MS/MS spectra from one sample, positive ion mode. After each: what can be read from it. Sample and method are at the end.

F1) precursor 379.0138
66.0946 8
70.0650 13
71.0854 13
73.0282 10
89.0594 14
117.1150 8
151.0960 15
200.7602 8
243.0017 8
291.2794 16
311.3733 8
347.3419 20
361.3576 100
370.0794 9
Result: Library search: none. No formula scored well. By mass alone: 151.0960 C6H15O4+, 89.0594 C4H9O2+, 73.0282 C3H5O2+, 71.0854 C5H11+, 70.0650 C4H8N+. Retention 174 s. Collision energy 35.

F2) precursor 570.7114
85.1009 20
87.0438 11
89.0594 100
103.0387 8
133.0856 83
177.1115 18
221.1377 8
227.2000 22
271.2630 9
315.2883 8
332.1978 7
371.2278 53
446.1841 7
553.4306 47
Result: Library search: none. No formula scored well. By mass alone: 103.0387 C4H7O3+, 89.0594 C4H9O2+, 87.0438 C4H7O2+, 85.1009 C6H13+. Possible markers: 89.0594 (polyethylene glycol unit). Retention 174 s. Collision energy 35.

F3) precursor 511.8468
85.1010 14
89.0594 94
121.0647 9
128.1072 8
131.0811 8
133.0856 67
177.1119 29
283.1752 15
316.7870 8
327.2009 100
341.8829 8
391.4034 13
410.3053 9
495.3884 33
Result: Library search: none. No formula scored well. By mass alone: 131.0811 C5H11N2O2+, 128.1072 C7H14NO+, 121.0647 C8H9O+, 89.0594 C4H9O2+, 85.1010 C6H13+. Possible markers: 89.0594 (polyethylene glycol unit). Retention 174 s. Collision energy 35.

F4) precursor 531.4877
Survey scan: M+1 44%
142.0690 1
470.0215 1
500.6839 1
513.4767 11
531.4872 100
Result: Best ion formula, uncertain: C34H63N2O2+. (p = 0.88). Retention 174 s. Collision energy 35.
Peak formulas, by exact mass: 531.4872 C34H63N2O2+ precursor; 513.4767 C34H61N2O+ (H2O lost)

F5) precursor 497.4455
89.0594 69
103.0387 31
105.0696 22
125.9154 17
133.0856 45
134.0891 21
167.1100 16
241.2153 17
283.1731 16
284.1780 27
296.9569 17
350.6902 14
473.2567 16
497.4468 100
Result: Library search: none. No formula scored well. By mass alone: 105.0696 C8H9+, 103.0387 C4H7O3+, 89.0594 C4H9O2+. Possible markers: 89.0594 (polyethylene glycol unit). Retention 175 s. Collision energy 35.

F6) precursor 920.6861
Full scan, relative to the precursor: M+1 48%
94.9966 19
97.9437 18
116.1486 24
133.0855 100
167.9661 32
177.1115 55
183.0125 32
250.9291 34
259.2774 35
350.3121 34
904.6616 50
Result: Best ion formula, uncertain: C46H98NO16+. A better scan would help confirm this. Retention 175 s. Collision energy 35.

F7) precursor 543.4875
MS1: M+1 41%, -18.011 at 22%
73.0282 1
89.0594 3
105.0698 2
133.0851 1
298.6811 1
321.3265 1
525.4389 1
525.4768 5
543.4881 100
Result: Best ion formula, uncertain: C35H63N2O2+. A better scan would help confirm this. (p = 0.72). Retention 175 s. Collision energy 35.
Peak formulas, by exact mass: 543.4881 C35H63N2O2+ precursor; 525.4768 C35H61N2O+ (H2O lost); 321.3265 C21H41N2+; 105.0698 C8H9+; 73.0282 C3H5O2+

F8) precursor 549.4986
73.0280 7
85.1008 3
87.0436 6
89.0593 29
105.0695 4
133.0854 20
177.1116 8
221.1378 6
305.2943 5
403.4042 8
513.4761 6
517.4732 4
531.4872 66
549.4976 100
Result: Best ion formula, uncertain: C34H65N2O3+. (p = 0.53) The spectrum may be mixed. Retention 175 s. Collision energy 35.
Possible structures for C34H64N2O3 [M+H]+ (probability): CCCCCCCCCCCCC(O)C1CCC(C(O)CCCCCCCCCCCCc2ccnn2C)O1 0.40; none of these 0.60
Peak formulas, by exact mass: 549.4976 C34H65N2O3+ precursor; 531.4872 C34H63N2O2+ (H2O lost); 517.4732 C33H61N2O2+ (CH4O lost); 513.4761 C34H61N2O+ (2 H2O lost); 403.4042 C27H51N2+ (C7H14O3 lost); 305.2943 C20H37N2+; 105.0695 C8H9+; 87.0436 C4H7O2+; 85.1008 C6H13+; 73.0280 C3H5O2+

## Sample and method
Organism: Homo sapiens
Acquired on: Obitrap ID-X Tribrid
Sample metadata: material: tibial bone; clinical group: deceased body donor; method: reversed-phase C18, positive ESI, lipidomics; time: 219 days post-mortem; decomposition stage: Skeletonised
Project: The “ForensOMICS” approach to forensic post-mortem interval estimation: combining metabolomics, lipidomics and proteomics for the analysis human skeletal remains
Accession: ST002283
